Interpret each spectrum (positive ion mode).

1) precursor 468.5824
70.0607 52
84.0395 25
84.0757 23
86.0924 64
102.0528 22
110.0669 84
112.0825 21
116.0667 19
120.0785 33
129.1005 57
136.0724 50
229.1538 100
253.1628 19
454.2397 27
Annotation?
No annotation. RT 217 s.

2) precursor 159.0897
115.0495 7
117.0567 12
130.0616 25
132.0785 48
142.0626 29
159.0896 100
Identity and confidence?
Candidate ion formulas, none certain: C8H12N2Na+ (score 0.31, explains 74%). Losses from the precursor: NH3 to 142.0626, HCN to 132.0785. RT 86 s.

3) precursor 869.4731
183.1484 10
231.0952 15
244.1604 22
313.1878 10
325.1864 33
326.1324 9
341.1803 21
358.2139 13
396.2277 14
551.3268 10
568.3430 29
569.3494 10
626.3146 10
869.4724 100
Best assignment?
Ion formula probably C38H65N10O13+. Estimated probability 0.56. RT 176 s.
Chance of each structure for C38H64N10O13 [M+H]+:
  CC(C)CC(NC(=O)C1CCCN1C(=O)C(C)NC(=O)C(CCC(=O)O)NC(=O)C(N)C(C)O)C(=O)NC(CC(N)=O)C(=O)N1CCCC1C(=O)NC(CCCCN)C(=O)O 0.25
  none of these 0.75
Peak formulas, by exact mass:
  183.1484 C10H19N2O+
  869.4724 C38H65N10O13+ (precursor)

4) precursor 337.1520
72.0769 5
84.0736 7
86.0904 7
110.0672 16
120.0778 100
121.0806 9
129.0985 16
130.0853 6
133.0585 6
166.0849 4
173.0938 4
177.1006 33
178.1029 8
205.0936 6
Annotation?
C15H21N4O5+; most likely C15H20N4O5 as [M+H]+. No structure assigned. A better scan would help confirm this. Estimated probability 0.82. RT 87 s.
Peak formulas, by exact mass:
  130.0853 C6H12NO2+
  166.0849 C9H12NO2+ (C6H9N3O3 lost)
  177.1006 C10H13N2O+ (C5H8N2O4 lost)

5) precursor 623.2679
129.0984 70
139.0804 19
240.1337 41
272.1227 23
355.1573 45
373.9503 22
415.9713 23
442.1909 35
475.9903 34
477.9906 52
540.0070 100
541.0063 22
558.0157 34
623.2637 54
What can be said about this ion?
Ion formula probably C27H39N6O11+. RT 90 s.

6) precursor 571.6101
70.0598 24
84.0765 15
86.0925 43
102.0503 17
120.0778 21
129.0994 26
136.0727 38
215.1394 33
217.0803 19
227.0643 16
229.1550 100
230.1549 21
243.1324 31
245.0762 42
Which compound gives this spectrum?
Unknown. RT 217 s.

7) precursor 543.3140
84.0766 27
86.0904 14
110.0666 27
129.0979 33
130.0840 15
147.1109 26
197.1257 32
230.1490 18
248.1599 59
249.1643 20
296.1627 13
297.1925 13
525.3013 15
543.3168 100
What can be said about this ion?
Losses from the precursor: H2O to 525.3013. RT 173 s.

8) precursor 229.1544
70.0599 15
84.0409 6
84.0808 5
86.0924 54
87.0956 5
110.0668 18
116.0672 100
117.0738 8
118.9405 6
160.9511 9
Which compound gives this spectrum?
Ion formula probably C11H21N2O3+. The call may need more than this one scan. Much of the strong signal is not assigned to this ion. RT 89 s.

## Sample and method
Sample origin: Homo sapiens
Mass spectrometer: maXis
Preparation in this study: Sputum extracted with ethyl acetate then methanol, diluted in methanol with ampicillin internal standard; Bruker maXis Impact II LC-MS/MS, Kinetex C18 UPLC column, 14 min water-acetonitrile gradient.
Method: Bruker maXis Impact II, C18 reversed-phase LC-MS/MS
Material: sputum
Clinical group: cystic fibrosis
Extract: ethyl acetate and methanol
Title: Longitudinal CF Sputum Samples
Keywords: Cystic Fibrosis
